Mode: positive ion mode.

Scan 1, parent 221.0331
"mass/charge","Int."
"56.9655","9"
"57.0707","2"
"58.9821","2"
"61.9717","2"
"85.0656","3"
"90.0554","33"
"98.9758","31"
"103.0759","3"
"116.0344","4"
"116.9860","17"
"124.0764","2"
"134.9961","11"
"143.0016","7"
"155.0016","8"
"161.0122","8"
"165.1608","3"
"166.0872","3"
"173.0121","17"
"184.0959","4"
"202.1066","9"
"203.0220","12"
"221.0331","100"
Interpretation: Reads as calcium adduct ion (CaC6H13O6+). Eluted at 0.5 min.

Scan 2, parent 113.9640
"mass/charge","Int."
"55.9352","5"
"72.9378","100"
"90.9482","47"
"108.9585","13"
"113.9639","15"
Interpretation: Reads as iron adduct ion (FeC2H4NO+). Eluted at 0.9 min.

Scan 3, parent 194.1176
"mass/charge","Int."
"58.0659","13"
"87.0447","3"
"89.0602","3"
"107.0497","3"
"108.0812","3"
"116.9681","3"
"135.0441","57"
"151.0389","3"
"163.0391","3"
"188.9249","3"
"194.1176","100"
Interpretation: [M]+ of C11H16NO2; best candidate, uncertain: (4-carboxyphenyl)methyl-trimethylazanium, C[N+](C)(C)Cc1ccc(C(=O)O)cc1. Eluted at 0.6 min.
Possible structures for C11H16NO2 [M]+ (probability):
  (4-carboxyphenyl)methyl-trimethylazanium, C[N+](C)(C)Cc1ccc(C(=O)O)cc1 (55%)
  (3-carboxyphenyl)methyl-trimethylazanium, C[N+](C)(C)Cc1cccc(C(=O)O)c1 (6%)
  not listed (39%)
Fragment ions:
  194.1176 C11H16NO2+ precursor
  135.0441 C8H7O2+ (loss of C3H9N)
  108.0812 C7H10N+ (loss of C4H6O2)
  107.0497 C7H7O+ (loss of C4H9NO)
  87.0447 C4H7O2+ (loss of C7H9N)
  58.0659 C3H8N+ (loss of C8H8O2)

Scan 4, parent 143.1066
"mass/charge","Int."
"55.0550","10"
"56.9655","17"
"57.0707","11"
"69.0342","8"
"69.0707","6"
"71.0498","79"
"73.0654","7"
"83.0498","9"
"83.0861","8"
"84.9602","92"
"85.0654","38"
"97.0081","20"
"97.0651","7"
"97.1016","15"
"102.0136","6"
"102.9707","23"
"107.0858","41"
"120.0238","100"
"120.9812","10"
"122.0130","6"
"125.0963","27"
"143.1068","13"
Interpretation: The ion is C8H15O2+. Much of the strong signal is not assigned to this ion. Eluted at 0.8 min.

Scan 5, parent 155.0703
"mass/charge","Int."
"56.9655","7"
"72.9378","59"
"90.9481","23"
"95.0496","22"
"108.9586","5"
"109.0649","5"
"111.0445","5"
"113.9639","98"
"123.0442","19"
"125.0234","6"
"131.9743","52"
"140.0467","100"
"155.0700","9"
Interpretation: Likely formula C8H10O3 ([M+H]+, ion C8H11O3+). Much of the strong signal is not assigned to this ion. Eluted at 0.8 min.

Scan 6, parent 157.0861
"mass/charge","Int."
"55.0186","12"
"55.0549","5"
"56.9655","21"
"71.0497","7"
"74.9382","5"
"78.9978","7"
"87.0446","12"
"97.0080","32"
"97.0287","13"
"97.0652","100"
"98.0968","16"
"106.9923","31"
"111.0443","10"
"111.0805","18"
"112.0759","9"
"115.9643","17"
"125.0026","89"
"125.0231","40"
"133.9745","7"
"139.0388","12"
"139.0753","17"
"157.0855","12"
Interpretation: The ion is C8H13O3+. This scan alone may not settle the call. Much of the strong signal is not assigned to this ion. Eluted at 0.5 min.

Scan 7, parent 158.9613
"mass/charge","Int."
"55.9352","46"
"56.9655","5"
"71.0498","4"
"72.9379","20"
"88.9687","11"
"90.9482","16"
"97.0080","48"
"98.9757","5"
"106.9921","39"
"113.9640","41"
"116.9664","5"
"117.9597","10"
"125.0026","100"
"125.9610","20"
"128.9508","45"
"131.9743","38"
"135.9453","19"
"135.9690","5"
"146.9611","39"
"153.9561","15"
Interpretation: Reads as inorganic or metal-containing ion. Eluted at 0.6 min.

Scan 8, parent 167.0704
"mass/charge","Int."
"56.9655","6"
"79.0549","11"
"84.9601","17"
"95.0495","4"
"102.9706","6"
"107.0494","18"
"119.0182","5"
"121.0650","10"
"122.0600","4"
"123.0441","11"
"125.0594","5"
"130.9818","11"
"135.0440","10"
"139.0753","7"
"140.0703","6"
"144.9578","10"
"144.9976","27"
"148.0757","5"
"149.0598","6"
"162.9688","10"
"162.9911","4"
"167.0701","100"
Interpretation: Neutral losses: CO to 139.0753, CH4O to 135.0440, CH2O2 to 121.0650, C2H4O2 to 107.0494. By mass alone: 125.0594 C7H9O2+, 123.0441 C7H7O2+, 122.0600 C7H8NO+, 121.0650 C8H9O+, 107.0494 C7H7O+, 95.0495 C6H7O+. No formula scored well. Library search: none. Eluted at 0.4 min.

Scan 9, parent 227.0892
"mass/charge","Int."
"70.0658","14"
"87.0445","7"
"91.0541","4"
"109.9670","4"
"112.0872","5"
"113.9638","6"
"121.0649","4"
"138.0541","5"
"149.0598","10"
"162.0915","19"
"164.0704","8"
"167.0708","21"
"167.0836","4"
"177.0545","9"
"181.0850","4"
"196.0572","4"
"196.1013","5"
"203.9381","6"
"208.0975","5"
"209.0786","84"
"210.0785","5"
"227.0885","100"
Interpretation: Neutral losses: H2O to 209.0786. By mass alone: 112.0872 C5H10N3+, 91.0541 C7H7+, 87.0445 C4H7O2+. No formula scored well. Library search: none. Eluted at 0.5 min.

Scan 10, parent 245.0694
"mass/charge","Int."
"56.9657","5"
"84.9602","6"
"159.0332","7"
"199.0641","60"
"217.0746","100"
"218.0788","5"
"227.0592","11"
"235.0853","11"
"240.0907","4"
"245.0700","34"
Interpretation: Reads as metal adduct ion. Eluted at 0.8 min.

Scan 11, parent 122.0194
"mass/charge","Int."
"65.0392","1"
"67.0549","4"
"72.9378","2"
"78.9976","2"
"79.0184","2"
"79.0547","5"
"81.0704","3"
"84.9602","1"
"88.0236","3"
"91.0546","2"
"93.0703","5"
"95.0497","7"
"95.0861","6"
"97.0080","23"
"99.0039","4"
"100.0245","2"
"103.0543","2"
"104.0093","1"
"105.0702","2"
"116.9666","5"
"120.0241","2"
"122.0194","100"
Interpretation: No formula scored well. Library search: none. Eluted at 0.6 min.

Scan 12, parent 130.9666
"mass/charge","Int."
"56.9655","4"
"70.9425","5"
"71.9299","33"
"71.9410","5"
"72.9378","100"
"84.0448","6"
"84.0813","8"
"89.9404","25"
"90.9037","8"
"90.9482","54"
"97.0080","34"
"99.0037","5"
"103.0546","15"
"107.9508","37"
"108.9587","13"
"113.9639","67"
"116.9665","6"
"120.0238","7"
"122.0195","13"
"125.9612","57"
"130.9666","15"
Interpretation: Reads as inorganic or metal-containing ion. Eluted at 0.5 min.

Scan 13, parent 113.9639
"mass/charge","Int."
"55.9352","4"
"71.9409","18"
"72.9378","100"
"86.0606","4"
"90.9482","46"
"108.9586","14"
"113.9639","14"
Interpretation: Reads as inorganic or metal-containing ion. Eluted at 0.4 min.

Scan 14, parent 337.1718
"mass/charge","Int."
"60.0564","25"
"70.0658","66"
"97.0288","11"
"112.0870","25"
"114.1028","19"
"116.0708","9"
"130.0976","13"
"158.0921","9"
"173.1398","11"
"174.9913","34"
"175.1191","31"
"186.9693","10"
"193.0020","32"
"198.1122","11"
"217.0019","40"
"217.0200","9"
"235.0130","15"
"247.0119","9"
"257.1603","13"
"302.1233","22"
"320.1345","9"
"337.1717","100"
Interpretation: Reads as calcium adduct ion (CaC14H33O4S+). Eluted at 0.4 min.

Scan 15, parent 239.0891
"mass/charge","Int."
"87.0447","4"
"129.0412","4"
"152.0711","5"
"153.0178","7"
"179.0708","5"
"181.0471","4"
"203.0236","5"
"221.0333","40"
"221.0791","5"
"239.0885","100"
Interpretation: Best ion formula, uncertain: C10H16NaO5+. Another ion of the same compound would help confirm this. Eluted at 0.6 min.

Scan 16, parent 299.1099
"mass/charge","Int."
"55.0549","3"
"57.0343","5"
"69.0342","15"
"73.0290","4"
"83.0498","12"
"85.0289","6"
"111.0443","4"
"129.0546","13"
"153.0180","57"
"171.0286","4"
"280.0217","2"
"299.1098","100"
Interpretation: Best ion formula, uncertain: C12H20NaO7+. This spectrum alone may not be enough to confirm it. Eluted at 0.5 min.
Possible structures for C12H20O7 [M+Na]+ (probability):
  Triethyl citrate, CCOC(=O)CC(O)(CC(=O)OCC)C(=O)OCC (23%)
  not listed (77%)
Fragment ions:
  299.1098 C12H20NaO7+ precursor
  171.0286 C7H7O5+ (loss of C5H13NaO2)
  153.0180 C7H5O4+ (loss of C5H15NaO3)
  129.0546 C6H9O3+ (loss of C6H11NaO4)
  111.0443 C6H7O2+ (loss of C6H13NaO5)
  85.0289 C4H5O2+
  83.0498 C5H7O+
  73.0290 C3H5O2+
  69.0342 C4H5O+
  57.0343 C3H5O+
  55.0549 C4H7+

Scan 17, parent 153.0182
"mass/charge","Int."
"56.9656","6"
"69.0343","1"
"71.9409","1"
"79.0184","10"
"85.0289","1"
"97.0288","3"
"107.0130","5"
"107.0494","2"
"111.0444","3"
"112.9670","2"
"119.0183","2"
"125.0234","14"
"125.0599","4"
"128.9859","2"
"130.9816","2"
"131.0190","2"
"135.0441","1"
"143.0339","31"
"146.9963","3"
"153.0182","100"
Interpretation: The ion is C7H5O4+. This scan alone may not settle the call. Eluted at 0.4 min.

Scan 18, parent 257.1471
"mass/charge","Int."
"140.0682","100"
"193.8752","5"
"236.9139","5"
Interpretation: Best ion formula, uncertain: C10H22N2NaO4+. Eluted at 0.8 min.
Fragment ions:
  140.0682 C5H11NNaO2+ (loss of C5H11NO2)

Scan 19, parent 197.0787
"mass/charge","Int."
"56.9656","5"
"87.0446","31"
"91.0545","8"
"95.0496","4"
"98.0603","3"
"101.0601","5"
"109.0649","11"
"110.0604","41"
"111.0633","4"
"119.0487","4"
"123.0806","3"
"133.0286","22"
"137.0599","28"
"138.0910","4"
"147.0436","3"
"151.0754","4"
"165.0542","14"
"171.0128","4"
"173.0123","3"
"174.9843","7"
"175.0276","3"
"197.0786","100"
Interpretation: Best ion formula, uncertain: C8H14NaO4+. This spectrum alone may not be enough to confirm it. Eluted at 0.5 min.

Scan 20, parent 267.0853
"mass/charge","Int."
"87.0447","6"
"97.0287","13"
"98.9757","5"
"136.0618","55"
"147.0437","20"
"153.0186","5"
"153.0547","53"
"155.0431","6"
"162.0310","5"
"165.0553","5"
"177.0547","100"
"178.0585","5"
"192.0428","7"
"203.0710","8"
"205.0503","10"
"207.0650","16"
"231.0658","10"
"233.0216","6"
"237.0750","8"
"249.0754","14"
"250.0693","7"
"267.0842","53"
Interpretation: Neutral losses: H2O to 249.0754, C2H4O2 to 207.0650. By mass alone: 153.0547 C8H9O3+, 136.0618 C5H6N5+, 97.0287 C5H5O2+. No formula scored well. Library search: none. Eluted at 0.5 min.

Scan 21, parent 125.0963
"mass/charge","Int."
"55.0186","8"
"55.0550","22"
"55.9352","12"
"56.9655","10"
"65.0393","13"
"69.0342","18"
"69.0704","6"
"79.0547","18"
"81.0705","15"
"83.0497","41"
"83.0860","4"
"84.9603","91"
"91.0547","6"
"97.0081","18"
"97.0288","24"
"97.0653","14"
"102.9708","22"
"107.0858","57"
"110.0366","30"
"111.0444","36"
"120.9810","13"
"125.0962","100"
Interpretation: Likely formula C8H12O ([M+H]+, ion C8H13O+). Eluted at 0.8 min.

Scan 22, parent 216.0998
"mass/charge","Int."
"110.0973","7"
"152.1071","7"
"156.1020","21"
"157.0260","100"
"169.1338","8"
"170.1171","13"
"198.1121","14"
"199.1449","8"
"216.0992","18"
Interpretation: Best ion formula, uncertain: C11H15NNaO2+. Eluted at 0.7 min.
Possible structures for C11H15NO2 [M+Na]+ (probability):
  2-phenyl-2-(trimethylazaniumyl)acetate, C[N+](C)(C)C(C(=O)[O-])c1ccccc1 (11%)
  not listed (89%)
Fragment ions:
  216.0992 C11H15NNaO2+ precursor
  157.0260 C8H6NaO2+ (loss of C3H9N)
  156.1020 C8H14NO2+ (loss of C3HNa)
  152.1071 C9H14NO+ (loss of C2HNaO)
  110.0973 C7H12N+ (loss of C4H3NaO2)

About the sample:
Acquired on: Q Exactive
Run type: blank
Method: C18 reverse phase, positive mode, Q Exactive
Title: ONR Primary - Stool and Plasma
Keywords: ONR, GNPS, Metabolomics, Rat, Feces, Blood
